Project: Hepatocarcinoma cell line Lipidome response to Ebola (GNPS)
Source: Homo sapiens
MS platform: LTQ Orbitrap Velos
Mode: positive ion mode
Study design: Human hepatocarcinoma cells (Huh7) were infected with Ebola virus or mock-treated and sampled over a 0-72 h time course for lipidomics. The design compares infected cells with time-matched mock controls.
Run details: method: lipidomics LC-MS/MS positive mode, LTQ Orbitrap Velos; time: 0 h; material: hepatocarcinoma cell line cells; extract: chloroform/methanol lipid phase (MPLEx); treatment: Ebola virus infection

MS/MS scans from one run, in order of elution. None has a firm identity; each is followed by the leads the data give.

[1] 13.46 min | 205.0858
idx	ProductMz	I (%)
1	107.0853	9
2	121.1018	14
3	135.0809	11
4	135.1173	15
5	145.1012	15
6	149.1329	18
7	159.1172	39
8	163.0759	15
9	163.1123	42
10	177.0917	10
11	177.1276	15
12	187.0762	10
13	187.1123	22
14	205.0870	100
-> Best ion formula, uncertain: C12H13O3+. This scan alone may not settle the call.

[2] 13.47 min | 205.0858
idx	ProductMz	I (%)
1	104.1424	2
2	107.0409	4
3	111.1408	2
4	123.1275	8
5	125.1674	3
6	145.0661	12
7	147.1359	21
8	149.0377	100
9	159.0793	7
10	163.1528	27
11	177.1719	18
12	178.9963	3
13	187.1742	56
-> Best ion formula, uncertain: C12H13O3+. This scan alone may not settle the call. Some main peaks are unassigned, so the spectrum may be mixed.

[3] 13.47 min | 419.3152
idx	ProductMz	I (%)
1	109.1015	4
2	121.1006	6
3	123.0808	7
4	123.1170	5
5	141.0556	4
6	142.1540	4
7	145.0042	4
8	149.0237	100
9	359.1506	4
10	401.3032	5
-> Tentatively 1-O-decyl 2-O-(6-methylheptyl) benzene-1,2-dicarboxylate, CCCCCCCCCCOC(=O)c1ccccc1C(=O)OCCCCCC(C)C or a related isomer (C26H42O4, [M+H]+). (p = 0.51).
Assigned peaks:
149.0237 C8H5O3+
123.1170 C9H15+
123.0808 C8H11O+
121.1006 C9H13+
109.1015 C8H13+

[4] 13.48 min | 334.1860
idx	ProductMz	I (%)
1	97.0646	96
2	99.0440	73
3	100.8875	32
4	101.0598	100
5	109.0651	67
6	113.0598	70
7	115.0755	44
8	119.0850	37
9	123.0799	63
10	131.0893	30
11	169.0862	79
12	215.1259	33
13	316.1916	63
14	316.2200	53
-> Best ion formula, uncertain: C15H28NO7+. This spectrum alone may not be enough to confirm it. (p = 0.65).
Assigned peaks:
169.0862 C9H13O3+
123.0799 C8H11O+
119.0850 C9H11+
115.0755 C6H11O2+
113.0598 C6H9O2+
109.0651 C7H9O+
101.0598 C5H9O2+
99.0440 C5H7O2+
97.0646 C6H9O+

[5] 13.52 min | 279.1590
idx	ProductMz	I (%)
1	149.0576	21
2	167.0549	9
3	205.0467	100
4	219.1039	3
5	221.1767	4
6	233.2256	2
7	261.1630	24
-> Composition C16H23O4+; not identified further. This scan alone may not settle the call. Some main peaks are unassigned, so the spectrum may be mixed.

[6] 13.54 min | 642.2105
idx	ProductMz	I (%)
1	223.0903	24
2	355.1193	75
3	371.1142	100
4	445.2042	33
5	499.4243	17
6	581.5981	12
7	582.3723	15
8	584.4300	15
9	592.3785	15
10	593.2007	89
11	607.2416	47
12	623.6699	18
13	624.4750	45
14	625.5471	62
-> Reads as siloxane background ion. This scan alone may not settle the call. (p = 0.93)

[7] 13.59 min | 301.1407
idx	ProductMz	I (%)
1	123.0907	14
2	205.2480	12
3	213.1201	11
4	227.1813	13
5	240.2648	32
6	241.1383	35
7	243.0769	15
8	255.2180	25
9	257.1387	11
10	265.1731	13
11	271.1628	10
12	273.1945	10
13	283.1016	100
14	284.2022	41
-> Best ion formula, uncertain: C16H22NaO4+. This scan alone may not settle the call. Some main peaks are unassigned, so the spectrum may be mixed.

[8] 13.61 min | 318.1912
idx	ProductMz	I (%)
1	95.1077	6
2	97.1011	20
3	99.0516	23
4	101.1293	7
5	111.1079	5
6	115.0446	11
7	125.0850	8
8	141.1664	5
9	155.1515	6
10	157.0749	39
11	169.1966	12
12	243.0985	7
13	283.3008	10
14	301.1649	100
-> Likely formula C15H24O6 ([M+NH4]+, ion C15H28NO6+). This scan alone may not settle the call. (p = 0.87).
Assigned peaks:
301.1649 C15H25O6+ (loss of NH3)
97.1011 C7H13+

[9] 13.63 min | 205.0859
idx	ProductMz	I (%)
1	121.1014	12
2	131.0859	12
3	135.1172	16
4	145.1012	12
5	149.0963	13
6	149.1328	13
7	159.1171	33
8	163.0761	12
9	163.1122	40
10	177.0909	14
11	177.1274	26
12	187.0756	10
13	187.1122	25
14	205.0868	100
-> Best ion formula, uncertain: C12H13O3+. This scan alone may not settle the call.

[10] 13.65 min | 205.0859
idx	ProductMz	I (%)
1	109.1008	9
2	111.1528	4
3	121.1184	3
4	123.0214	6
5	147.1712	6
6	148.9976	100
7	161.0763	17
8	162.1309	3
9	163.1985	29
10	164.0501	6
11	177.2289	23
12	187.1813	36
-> Best ion formula, uncertain: C12H13O3+. This scan alone may not settle the call. Some main peaks are unassigned, so the spectrum may be mixed.

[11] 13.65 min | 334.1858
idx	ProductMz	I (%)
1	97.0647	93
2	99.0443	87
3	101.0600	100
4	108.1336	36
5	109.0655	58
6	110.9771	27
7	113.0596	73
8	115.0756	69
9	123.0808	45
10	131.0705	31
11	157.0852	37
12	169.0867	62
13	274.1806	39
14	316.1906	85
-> Best ion formula, uncertain: C15H28NO7+. This spectrum alone may not be enough to confirm it. (p = 0.82).
Assigned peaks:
169.0867 C9H13O3+
157.0852 C8H13O3+
131.0705 C6H11O3+
123.0808 C8H11O+
115.0756 C6H11O2+
113.0596 C6H9O2+
109.0655 C7H9O+
101.0600 C5H9O2+
99.0443 C5H7O2+
97.0647 C6H9O+

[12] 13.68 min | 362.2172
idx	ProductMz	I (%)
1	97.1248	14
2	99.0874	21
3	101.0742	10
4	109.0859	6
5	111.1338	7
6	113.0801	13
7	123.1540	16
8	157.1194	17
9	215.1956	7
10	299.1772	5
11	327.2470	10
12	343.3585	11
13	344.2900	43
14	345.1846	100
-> Composition C17H32NO7+; not identified further. This scan alone may not settle the call. Some main peaks are unassigned, so the spectrum may be mixed.

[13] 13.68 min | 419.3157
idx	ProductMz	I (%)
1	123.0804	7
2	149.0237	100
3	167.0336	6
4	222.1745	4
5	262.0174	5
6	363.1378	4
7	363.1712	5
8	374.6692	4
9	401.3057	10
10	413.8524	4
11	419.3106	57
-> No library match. Candidate ion formulas, none certain: C26H43O4+ (score 0.94, explains 59%). Top candidate: [M+H]+ of C26H42O4. If C26H43O4+: assigned ions: 401.3057 C26H41O3+, 167.0336 C8H7O4+, 149.0237 C8H5O3+, 123.0804 C8H11O+.

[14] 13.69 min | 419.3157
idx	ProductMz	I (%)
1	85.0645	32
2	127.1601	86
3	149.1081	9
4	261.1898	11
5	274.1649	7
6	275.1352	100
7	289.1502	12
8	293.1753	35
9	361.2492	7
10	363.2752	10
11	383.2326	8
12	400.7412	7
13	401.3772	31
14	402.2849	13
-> Composition C26H43O4+; not identified further. This scan alone may not settle the call. Some main peaks are unassigned, so the spectrum may be mixed.

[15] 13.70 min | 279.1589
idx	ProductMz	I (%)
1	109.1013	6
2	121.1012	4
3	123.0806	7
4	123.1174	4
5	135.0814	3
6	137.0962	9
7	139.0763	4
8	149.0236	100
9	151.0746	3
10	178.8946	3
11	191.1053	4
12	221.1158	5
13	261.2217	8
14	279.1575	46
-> Likely formula C16H22O4 ([M+H]+, ion C16H23O4+). Likely class: Benzene and substituted derivatives. (p = 0.95).
Possible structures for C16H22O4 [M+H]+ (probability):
Dibutyl phthalate, CCCCOC(=O)c1ccccc1C(=O)OCCCC 30%
Diisobutyl phthalate, CC(C)COC(=O)c1ccccc1C(=O)OCC(C)C 7%
MEHP, CCCCC(CC)COC(=O)c1ccccc1C(=O)O 5%
none of these 58%
Assigned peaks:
279.1575 precursor
149.0236 C8H5O3+
137.0962 C9H13O+
123.0806 C8H11O+
121.1012 C9H13+
109.1013 C8H13+

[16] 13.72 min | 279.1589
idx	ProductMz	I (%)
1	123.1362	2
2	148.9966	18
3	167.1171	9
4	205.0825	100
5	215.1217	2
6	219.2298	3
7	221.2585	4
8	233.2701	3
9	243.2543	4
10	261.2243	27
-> Composition C16H23O4+; not identified further. This scan alone may not settle the call. Some main peaks are unassigned, so the spectrum may be mixed.

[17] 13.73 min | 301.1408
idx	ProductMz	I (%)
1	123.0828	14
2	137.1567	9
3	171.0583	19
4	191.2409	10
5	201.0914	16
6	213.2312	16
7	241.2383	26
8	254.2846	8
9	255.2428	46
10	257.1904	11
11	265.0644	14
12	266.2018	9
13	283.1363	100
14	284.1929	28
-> Best ion formula, uncertain: C16H22NaO4+. This scan alone may not settle the call. Some main peaks are unassigned, so the spectrum may be mixed.

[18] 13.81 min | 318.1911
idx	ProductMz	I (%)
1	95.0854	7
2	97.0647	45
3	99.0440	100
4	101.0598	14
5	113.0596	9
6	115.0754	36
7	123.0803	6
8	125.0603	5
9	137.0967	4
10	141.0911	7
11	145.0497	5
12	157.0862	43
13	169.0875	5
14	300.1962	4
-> Likely formula C15H24O6 ([M+NH4]+, ion C15H28NO6+). (p = 0.87).
Possible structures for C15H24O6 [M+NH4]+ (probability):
CC=COC1C(C2COC(C)(C)O2)OC2OC(C)(C)OC21 11%
none of these 89%
Assigned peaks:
157.0862 C8H13O3+
145.0497 C6H9O4+
141.0911 C8H13O2+
137.0967 C9H13O+
125.0603 C7H9O2+
123.0803 C8H11O+
115.0754 C6H11O2+
113.0596 C6H9O2+
101.0598 C5H9O2+
99.0440 C5H7O2+
97.0647 C6H9O+
95.0854 C7H11+

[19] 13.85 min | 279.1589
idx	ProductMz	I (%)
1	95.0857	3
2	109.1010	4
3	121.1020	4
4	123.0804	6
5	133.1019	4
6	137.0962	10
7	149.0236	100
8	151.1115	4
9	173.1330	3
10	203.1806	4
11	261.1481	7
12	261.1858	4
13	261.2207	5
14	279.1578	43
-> Likely formula C16H22O4 ([M+H]+, ion C16H23O4+). (p = 0.94).
Possible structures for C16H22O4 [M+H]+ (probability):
Dibutyl phthalate, CCCCOC(=O)c1ccccc1C(=O)OCCCC 30%
Diisobutyl phthalate, CC(C)COC(=O)c1ccccc1C(=O)OCC(C)C 7%
MEHP, CCCCC(CC)COC(=O)c1ccccc1C(=O)O 5%
none of these 58%
Assigned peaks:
279.1578 precursor
261.1481 C16H21O3+ (loss of H2O)
151.1115 C10H15O+
149.0236 C8H5O3+
137.0962 C9H13O+
123.0804 C8H11O+
109.1010 C8H13+

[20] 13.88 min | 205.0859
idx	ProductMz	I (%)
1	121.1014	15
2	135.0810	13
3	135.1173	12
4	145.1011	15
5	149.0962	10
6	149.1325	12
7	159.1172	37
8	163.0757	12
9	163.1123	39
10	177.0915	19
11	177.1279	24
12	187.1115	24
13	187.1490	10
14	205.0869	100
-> Best ion formula, uncertain: C12H13O3+. This scan alone may not settle the call.

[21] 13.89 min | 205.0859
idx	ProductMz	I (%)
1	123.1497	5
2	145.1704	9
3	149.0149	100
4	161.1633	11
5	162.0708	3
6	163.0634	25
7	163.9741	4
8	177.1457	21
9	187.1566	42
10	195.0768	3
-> Best ion formula, uncertain: C12H13O3+. This scan alone may not settle the call. Some main peaks are unassigned, so the spectrum may be mixed.

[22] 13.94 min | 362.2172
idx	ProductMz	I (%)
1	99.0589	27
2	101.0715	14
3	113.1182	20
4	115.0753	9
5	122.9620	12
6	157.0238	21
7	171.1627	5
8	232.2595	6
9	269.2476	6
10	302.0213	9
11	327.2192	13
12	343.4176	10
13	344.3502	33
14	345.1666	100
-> Composition C17H32NO7+; not identified further. This scan alone may not settle the call. Some main peaks are unassigned, so the spectrum may be mixed.

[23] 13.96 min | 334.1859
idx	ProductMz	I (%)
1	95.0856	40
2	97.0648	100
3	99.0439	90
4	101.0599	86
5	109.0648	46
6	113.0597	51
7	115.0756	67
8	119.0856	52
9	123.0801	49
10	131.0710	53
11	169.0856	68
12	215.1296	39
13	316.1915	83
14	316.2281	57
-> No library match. Candidate ion formulas, none certain: C15H28NO7+ (score 0.62, explains 66%). If C15H28NO7+: peaks explained: 169.0856 C9H13O3+, 131.0710 C6H11O3+, 123.0801 C8H11O+, 119.0856 C9H11+, 115.0756 C6H11O2+, 113.0597 C6H9O2+, 109.0648 C7H9O+, 101.0599 C5H9O2+, 99.0439 C5H7O2+, 97.0648 C6H9O+, 95.0856 C7H11+.

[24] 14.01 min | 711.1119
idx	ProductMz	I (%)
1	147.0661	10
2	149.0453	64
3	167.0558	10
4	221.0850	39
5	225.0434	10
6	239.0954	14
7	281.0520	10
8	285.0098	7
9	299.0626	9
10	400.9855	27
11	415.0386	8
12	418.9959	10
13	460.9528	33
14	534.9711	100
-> Reads as siloxane background ion. (p = 0.95)

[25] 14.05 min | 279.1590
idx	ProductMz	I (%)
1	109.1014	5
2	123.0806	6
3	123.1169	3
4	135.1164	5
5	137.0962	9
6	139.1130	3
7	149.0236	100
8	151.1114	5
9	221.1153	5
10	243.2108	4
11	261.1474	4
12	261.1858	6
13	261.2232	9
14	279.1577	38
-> Likely formula C16H22O4 ([M+H]+, ion C16H23O4+). Likely class: Benzene and substituted derivatives. (p = 0.94).
Possible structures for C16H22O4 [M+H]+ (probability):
Dibutyl phthalate, CCCCOC(=O)c1ccccc1C(=O)OCCCC 30%
Diisobutyl phthalate, CC(C)COC(=O)c1ccccc1C(=O)OCC(C)C 7%
MEHP, CCCCC(CC)COC(=O)c1ccccc1C(=O)O 5%
none of these 58%
Assigned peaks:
279.1577 precursor
151.1114 C10H15O+
149.0236 C8H5O3+
137.0962 C9H13O+
135.1164 C10H15+
123.0806 C8H11O+
109.1014 C8H13+

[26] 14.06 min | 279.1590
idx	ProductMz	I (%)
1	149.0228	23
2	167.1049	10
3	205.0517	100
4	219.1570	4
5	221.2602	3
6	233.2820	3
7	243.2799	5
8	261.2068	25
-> Composition C16H23O4+; not identified further. This scan alone may not settle the call. Some main peaks are unassigned, so the spectrum may be mixed.

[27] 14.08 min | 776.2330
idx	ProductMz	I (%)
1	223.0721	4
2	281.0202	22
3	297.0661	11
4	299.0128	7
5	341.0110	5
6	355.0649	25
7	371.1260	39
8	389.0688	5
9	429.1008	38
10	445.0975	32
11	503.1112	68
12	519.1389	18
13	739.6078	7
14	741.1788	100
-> Reads as siloxane background ion. This scan alone may not settle the call. (p = 0.93)

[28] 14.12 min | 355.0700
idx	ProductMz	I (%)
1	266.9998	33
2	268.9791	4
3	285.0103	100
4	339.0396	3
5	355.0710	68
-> Reads as siloxane background ion. (p = 0.95)

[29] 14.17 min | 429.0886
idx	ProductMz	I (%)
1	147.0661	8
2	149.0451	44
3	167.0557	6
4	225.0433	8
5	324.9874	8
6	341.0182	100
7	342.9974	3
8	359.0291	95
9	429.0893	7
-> Reads as siloxane background ion. (p = 0.95)
